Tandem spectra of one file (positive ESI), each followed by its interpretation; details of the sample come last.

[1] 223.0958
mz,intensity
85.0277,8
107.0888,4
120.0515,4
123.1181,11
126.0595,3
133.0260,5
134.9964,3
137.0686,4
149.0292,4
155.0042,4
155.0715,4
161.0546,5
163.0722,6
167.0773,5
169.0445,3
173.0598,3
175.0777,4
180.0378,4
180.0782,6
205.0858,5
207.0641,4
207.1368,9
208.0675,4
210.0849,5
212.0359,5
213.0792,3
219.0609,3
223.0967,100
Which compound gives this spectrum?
The ion is C12H15O4+. This scan alone may not settle the call. Observed at 2.1 min.

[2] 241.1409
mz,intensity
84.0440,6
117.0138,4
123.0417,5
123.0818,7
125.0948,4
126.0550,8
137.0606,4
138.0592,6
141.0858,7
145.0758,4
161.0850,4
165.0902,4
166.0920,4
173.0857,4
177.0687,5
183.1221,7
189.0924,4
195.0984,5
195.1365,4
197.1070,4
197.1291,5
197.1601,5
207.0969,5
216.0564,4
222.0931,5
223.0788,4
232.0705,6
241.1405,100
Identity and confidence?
Ion formula probably C11H22NaO4+. This scan alone may not settle the call. Observed at 2.1 min.

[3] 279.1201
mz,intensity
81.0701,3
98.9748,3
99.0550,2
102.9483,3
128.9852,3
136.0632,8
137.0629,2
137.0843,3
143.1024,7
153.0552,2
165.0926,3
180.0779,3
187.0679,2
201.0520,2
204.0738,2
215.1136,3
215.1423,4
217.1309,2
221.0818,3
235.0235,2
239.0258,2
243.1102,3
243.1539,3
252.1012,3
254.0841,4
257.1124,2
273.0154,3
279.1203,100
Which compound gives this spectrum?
Ion formula probably C13H20NaO5+. Another ion of the same compound would help confirm this. Observed at 2.1 min.

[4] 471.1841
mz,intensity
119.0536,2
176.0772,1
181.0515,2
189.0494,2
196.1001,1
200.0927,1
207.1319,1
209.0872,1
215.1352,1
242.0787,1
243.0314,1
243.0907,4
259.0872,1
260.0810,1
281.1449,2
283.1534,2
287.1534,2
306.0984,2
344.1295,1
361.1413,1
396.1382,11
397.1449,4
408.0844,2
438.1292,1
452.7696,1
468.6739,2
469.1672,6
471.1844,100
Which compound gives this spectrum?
Ion formula probably C20H32NaO11+. Another ion of the same compound would help confirm this. Observed at 2.2 min.

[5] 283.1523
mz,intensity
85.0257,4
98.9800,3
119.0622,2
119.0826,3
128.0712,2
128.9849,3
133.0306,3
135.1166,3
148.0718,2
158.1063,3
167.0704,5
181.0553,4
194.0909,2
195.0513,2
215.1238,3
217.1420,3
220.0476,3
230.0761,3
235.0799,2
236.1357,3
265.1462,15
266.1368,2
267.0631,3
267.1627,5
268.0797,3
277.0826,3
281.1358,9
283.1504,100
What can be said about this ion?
Small ions: 167.0704 C9H11O3+, 135.1166 C10H15+. Formula: undetermined. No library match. Observed at 2.2 min.

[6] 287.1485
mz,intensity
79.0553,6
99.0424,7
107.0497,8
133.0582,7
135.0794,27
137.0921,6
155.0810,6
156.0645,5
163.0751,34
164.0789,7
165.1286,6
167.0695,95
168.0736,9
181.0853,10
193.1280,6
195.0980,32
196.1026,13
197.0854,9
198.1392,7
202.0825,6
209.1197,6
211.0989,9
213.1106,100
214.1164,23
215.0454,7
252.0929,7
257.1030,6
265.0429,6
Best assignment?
Ion formula probably C14H23O6+. This scan alone may not settle the call. Observed at 2.2 min.

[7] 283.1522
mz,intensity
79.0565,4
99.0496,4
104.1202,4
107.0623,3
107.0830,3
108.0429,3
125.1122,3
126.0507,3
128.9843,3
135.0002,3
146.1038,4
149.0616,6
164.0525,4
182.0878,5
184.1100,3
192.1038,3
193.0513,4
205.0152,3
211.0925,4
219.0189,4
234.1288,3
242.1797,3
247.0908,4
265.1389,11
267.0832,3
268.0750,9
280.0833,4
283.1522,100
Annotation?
Ion formula probably C13H24NaO5+. This scan alone may not settle the call. Observed at 2.2 min.

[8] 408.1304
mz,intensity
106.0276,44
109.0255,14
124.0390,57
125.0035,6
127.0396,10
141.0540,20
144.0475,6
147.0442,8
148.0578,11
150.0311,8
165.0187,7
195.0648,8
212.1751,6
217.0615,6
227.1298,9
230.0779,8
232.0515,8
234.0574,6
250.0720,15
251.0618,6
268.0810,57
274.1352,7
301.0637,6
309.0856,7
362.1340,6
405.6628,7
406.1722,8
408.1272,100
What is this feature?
Ion formula probably C19H22NO9+. This scan alone may not settle the call. Observed at 2.2 min.
Annotated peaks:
408.1272 C19H22NO9+ precursor
268.0810 C12H14NO6+
230.0779 C10H14O6+•
227.1298 C15H17NO+•
195.0648 C10H11O4+
165.0187 C8H5O4+
150.0311 C8H6O3+•
147.0442 C9H7O2+
141.0540 C7H9O3+
127.0396 C6H7O3+
124.0390 C6H6NO2+
106.0276 C6H4NO+

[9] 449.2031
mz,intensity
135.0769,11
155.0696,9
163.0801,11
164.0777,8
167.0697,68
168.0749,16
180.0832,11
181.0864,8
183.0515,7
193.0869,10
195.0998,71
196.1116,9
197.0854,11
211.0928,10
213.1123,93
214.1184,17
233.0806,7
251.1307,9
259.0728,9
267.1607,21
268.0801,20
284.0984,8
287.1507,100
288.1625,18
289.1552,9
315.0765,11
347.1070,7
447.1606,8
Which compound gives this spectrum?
Ion formula probably C20H33O11+. This scan alone may not settle the call. Observed at 2.3 min.

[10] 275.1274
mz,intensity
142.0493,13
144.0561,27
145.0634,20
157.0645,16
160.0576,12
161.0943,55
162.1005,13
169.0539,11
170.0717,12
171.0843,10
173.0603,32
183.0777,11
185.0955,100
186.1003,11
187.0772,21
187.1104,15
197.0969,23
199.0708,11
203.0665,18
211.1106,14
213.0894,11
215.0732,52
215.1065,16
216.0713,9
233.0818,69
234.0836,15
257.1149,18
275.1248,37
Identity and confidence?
Precursor loses C2H4O2 to 215.1065, CH2O2 + H2O to 211.1106. Formula: undetermined. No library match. Observed at 2.3 min.

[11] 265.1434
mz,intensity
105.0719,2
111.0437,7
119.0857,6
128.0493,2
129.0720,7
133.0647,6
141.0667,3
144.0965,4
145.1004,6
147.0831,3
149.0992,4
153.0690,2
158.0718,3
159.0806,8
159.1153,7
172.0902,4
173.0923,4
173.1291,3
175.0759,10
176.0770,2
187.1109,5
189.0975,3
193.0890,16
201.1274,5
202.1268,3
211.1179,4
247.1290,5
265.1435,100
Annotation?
The ion is C15H21O4+. Observed at 2.3 min.

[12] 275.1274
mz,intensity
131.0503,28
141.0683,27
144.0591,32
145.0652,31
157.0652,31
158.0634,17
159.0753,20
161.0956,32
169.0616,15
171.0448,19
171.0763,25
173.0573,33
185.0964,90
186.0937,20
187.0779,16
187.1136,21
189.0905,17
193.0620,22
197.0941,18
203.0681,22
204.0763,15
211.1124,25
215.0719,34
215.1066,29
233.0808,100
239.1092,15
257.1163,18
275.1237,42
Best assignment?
Precursor loses H2O to 257.1163, C3H6 to 233.0808, C2H4O2 to 215.1066. Formula: undetermined. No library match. Observed at 2.3 min.

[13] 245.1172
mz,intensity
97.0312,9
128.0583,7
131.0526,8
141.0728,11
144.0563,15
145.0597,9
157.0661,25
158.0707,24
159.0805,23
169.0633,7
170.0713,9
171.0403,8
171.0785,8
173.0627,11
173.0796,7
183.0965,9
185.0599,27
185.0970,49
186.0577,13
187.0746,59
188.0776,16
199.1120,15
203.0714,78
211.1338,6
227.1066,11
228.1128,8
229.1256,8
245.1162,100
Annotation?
The ion is C15H17O3+. This scan alone may not settle the call. Observed at 2.4 min.

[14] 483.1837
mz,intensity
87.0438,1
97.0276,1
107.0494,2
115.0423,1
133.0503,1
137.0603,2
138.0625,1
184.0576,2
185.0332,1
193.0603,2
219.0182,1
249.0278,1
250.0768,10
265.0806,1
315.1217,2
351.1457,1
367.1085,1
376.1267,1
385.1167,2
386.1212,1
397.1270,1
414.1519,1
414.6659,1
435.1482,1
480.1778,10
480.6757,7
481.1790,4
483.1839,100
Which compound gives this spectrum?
The ion is C21H32NaO11+. Another ion of the same compound would help confirm this. Observed at 2.4 min.

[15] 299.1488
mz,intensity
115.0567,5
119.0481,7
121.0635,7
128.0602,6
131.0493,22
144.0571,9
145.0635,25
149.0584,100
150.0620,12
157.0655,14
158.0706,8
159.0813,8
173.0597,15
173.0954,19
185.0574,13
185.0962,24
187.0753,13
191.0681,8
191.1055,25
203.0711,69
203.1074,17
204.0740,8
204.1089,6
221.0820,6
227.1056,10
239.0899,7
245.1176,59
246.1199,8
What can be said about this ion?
Precursor loses 3 H2O to 245.1176. Small ions: 158.0706 C9H8N3+. Formula: undetermined. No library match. Observed at 2.4 min.

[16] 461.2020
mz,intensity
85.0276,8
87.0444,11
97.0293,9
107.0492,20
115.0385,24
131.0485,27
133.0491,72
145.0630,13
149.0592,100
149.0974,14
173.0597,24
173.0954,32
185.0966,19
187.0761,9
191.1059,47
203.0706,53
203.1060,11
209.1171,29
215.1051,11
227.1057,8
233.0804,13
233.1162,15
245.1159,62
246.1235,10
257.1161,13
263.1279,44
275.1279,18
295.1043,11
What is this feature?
[M+H]+ of C21H32O11; probably CC(CCc1ccc(O)cc1)OC1OC(COC2OCC(O)(CO)C2O)C(O)C(O)C1O or a near isomer. Observed at 2.4 min.
Candidates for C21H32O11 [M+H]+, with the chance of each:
CC(CCc1ccc(O)cc1)OC1OC(COC2OCC(O)(CO)C2O)C(O)C(O)C1O (10%)
none of these (90%)
Annotated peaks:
263.1279 C15H19O4+
245.1159 C15H17O3+
233.1162 C14H17O3+
233.0804 C13H13O4+
227.1057 C15H15O2+
209.1171 C12H17O3+
203.1060 C13H15O2+
203.0706 C12H11O3+
191.1059 C12H15O2+
185.0966 C13H13O+
173.0954 C12H13O+
173.0597 C11H9O2+
149.0592 C9H9O2+
133.0491 C5H9O4+
131.0485 C9H7O+
115.0385 C5H7O3+
107.0492 C7H7O+
87.0444 C4H7O2+
85.0276 C4H5O2+

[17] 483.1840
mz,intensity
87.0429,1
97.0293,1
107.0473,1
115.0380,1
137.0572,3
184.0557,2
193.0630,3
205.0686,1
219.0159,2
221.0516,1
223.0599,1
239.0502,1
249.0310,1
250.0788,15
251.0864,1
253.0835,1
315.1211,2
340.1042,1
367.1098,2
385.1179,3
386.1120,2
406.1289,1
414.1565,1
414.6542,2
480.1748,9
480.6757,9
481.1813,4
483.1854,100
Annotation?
The ion is C21H32NaO11+. Another ion of the same compound would help confirm this. Observed at 2.4 min.

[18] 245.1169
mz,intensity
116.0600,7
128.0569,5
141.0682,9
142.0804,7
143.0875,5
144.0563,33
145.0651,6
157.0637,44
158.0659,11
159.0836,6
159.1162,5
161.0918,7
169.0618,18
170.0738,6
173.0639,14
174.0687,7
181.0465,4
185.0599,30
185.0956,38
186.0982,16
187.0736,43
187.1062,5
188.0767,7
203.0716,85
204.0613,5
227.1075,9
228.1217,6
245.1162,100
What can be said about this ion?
The ion is C15H17O3+. This scan alone may not settle the call. Observed at 2.4 min.

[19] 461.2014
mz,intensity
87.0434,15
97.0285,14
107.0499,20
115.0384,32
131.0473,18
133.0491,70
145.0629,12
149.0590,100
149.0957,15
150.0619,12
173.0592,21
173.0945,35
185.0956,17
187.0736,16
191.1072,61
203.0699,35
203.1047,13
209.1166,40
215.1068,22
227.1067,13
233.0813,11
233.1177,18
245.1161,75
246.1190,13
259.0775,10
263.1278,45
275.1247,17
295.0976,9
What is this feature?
[M+H]+ of C21H32O11; probably CC(CCc1ccc(O)cc1)OC1OC(COC2OCC(O)(CO)C2O)C(O)C(O)C1O or a near isomer. Class: Fatty Acyls. Observed at 2.4 min.
Candidates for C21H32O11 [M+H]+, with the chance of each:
CC(CCc1ccc(O)cc1)OC1OC(COC2OCC(O)(CO)C2O)C(O)C(O)C1O (10%)
none of these (90%)
Annotated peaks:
263.1278 C15H19O4+
245.1161 C15H17O3+
233.1177 C14H17O3+
233.0813 C13H13O4+
227.1067 C15H15O2+
215.1068 C14H15O2+
209.1166 C12H17O3+
203.0699 C12H11O3+
191.1072 C12H15O2+
185.0956 C13H13O+
173.0592 C11H9O2+
149.0957 C10H13O+
149.0590 C9H9O2+
133.0491 C5H9O4+
115.0384 C5H7O3+
107.0499 C7H7O+
97.0285 C5H5O2+
87.0434 C4H7O2+
